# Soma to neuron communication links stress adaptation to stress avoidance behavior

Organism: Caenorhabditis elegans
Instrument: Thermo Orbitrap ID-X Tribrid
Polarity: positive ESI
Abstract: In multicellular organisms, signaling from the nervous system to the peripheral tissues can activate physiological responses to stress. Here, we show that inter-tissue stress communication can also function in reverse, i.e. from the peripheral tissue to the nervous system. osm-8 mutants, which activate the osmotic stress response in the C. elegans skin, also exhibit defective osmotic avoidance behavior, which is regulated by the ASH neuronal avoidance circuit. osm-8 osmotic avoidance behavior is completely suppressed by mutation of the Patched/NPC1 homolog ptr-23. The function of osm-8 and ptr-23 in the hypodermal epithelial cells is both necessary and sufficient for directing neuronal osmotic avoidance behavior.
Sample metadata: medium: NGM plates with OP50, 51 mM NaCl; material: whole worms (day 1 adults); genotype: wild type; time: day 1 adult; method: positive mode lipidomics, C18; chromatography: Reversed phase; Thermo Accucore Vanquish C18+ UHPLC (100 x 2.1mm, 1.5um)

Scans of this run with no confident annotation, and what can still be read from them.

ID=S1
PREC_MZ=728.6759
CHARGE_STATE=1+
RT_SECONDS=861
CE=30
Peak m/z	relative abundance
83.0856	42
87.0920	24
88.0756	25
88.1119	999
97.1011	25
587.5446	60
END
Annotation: By mass alone: 88.1119 C5H14N+. Ranked ion formulas (unconfirmed): C44H90NO6+ (score 0.84, explains 62%).

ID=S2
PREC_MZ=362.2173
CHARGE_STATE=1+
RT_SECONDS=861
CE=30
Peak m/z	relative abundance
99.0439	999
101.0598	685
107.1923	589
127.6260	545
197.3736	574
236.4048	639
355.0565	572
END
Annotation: Best ion formula, uncertain: C17H32NO7+. A better scan would help confirm this. Some main peaks are unassigned, so the spectrum may be mixed.

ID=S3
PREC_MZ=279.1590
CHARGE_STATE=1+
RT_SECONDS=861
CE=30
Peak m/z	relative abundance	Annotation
67.9959	96
70.3831	102
135.5621	107
149.0232	999	C8H5O3+
END
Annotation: Composition C16H23O4+; not identified further. A better scan would help confirm this. (p = 0.98).
Chance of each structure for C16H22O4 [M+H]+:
Diisobutyl phthalate, CC(C)COC(=O)c1ccccc1C(=O)OCC(C)C: 23%
Dibutyl phthalate, CCCCOC(=O)c1ccccc1C(=O)OCCCC: 5%
Octyl hydrogen phthalate, CCCCCCCCOC(=O)c1ccccc1C(=O)O: 5%
something else: 67%

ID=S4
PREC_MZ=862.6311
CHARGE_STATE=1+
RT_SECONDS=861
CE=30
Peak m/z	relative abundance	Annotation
184.0731	999	C5H15NO4P+
342.3573	31
345.7935	37
END
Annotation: C50H89NO8P+; most likely C50H88NO8P as [M+H]+. No structure assigned. (p = 0.82)

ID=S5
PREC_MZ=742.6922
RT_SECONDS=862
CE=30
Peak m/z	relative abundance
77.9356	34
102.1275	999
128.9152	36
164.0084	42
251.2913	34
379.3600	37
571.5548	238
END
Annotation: By mass alone: 102.1275 C6H16N+. Ranked ion formulas (unconfirmed): C45H92NO6+ (score 0.30, explains 41%).

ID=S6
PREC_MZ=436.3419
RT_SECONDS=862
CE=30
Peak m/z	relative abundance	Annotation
97.0644	273	C6H9O+
125.7619	258
126.6210	262
129.1809	245
149.0236	999	C8H5O3+
208.9999	266
END
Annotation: Best ion formula, uncertain: C26H46NO4+. Class: Benzene and substituted derivatives. (p = 0.54)

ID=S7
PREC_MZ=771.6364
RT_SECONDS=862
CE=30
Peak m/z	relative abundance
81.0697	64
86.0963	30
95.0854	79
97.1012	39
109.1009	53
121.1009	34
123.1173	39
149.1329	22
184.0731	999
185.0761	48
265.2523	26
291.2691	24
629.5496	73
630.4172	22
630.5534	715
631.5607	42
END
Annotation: By mass alone: 109.1009 C8H13+, 95.0854 C7H11+, 81.0697 C6H9+. The spectrum may be mixed.

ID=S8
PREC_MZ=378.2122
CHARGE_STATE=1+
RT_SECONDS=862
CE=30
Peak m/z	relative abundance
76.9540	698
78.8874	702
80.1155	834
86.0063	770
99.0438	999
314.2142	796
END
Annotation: Best ion formula, uncertain: C17H32NO8+. A better scan would help confirm this. Some main peaks are unassigned, so the spectrum may be mixed.

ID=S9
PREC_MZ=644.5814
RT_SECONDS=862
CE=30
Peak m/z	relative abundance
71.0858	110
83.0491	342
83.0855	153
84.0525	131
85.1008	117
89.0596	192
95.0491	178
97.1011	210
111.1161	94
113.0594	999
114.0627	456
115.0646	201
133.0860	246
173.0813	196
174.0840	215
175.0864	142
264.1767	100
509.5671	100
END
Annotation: By mass alone: 133.0860 C6H13O3+, 113.0594 C6H9O2+, 97.1011 C7H13+, 95.0491 C6H7O+, 89.0596 C4H9O2+, 85.1008 C6H13+, 83.0855 C6H11+, 83.0491 C5H7O+, 71.0858 C5H11+. Often a marker: 133.0860 (polyethylene glycol unit), 89.0596 (polyethylene glycol unit); isomers are possible.

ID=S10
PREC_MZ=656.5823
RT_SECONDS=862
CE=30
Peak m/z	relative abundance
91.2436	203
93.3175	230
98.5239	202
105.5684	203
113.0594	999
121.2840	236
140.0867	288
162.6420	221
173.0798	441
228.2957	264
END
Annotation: Best ion formula, uncertain: C39H78NO6+. A better scan would help confirm this. Some main peaks are unassigned, so the spectrum may be mixed.

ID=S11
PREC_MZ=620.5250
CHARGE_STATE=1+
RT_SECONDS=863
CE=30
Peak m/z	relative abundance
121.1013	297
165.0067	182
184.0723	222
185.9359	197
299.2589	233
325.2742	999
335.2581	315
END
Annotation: Composition C38H70NO5+; not identified further.

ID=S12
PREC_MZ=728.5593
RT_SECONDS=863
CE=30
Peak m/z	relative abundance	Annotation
88.1119	999	C5H14N+
587.5386	26
END
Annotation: C41H79NO7P+; most likely C41H78NO7P as [M+H]+. No structure assigned. Class: Glycerophospholipids. A better scan would help confirm this. (p = 0.83) The spectrum may be mixed.

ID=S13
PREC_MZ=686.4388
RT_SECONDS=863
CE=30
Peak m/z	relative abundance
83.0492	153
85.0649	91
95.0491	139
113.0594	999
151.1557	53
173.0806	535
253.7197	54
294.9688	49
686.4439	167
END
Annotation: By mass alone: 173.0806 C8H13O4+, 113.0594 C6H9O2+, 95.0491 C6H7O+, 85.0649 C5H9O+, 83.0492 C5H7O+. The spectrum may be mixed.

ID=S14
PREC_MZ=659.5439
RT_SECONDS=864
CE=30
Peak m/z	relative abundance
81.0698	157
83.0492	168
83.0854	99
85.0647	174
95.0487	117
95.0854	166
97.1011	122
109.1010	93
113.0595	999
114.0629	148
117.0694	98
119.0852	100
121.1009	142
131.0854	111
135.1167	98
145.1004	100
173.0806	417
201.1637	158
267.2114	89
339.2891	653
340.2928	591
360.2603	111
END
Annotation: Best ion formula, uncertain: C41H72NO5+. The spectrum may be mixed.

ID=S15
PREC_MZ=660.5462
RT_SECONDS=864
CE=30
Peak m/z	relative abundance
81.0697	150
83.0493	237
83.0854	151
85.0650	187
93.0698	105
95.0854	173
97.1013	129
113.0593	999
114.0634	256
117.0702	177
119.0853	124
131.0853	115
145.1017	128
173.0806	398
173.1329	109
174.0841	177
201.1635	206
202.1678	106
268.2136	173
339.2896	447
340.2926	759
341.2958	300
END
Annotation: By mass alone: 173.0806 C8H13O4+, 131.0853 C10H11+, 119.0853 C9H11+, 113.0593 C6H9O2+, 97.1013 C7H13+, 95.0854 C7H11+, 93.0698 C7H9+, 85.0650 C5H9O+, 83.0854 C6H11+, 83.0493 C5H7O+, 81.0697 C6H9+. The spectrum may be mixed.

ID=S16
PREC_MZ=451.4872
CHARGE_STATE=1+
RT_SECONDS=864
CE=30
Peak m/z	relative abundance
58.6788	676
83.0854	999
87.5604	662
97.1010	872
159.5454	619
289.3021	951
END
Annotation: Best ion formula, uncertain: C31H63O+. Some main peaks are unassigned, so the spectrum may be mixed.

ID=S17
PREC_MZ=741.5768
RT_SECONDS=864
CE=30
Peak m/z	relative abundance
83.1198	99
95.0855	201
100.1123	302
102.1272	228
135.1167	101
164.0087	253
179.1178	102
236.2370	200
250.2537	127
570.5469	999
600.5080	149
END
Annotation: By mass alone: 135.1167 C10H15+, 102.1272 C6H16N+, 100.1123 C6H14N+, 95.0855 C7H11+.

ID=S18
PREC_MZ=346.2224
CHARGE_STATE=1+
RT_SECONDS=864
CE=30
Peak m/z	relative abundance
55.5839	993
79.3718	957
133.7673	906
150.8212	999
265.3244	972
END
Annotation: Best ion formula, uncertain: C17H32NO6+. A better scan would help confirm this. Some main peaks are unassigned, so the spectrum may be mixed.

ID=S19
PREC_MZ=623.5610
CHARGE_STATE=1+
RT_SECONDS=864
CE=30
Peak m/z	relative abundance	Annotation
67.0541	191	C5H7+
81.0697	139	C6H9+
83.0490	186	C5H7O+
83.0856	324	C6H11+
95.0492	474	C6H7O+
95.0855	268	C7H11+
97.1015	194	C7H13+
109.1012	197	C8H13+
113.0595	999	C6H9O2+
121.1020	181
123.0443	135	C7H7O2+
152.0566	141
156.9994	148
285.8392	159
339.2887	433	C21H39O3+
363.7856	166
END
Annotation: Best ion formula, uncertain: C39H75O5+. (p = 0.71)

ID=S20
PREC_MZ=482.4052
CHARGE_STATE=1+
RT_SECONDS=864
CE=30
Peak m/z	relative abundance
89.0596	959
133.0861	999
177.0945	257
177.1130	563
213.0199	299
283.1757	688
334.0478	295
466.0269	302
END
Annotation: [M+NH4]+ of C25H52O7; a weak lead is CCCCCCCCCCCCCOCCOCCOCCOCCOCCOCCO or something close to it.

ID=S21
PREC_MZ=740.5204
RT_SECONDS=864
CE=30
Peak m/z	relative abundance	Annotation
81.0703	245	C6H9+
83.0857	224	C6H11+
95.0858	259	C7H11+
99.0217	198
100.1120	602	C6H14N+
120.9665	493
164.0078	999	C2H8NNaO4P+
222.2207	262	C15H28N+
236.2374	429	C16H30N+
250.2512	429
339.2884	361	C21H39O3+
570.5435	459	C35H72NO4+
577.5208	389
599.5060	656
697.4794	237
END
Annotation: Best ion formula, uncertain: C39H76NNaO8P+. (p = 0.62)

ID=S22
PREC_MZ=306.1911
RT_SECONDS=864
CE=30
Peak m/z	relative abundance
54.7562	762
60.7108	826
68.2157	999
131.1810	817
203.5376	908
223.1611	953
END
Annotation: Best ion formula, uncertain: C14H28NO6+. A better scan would help confirm this. Some main peaks are unassigned, so the spectrum may be mixed.
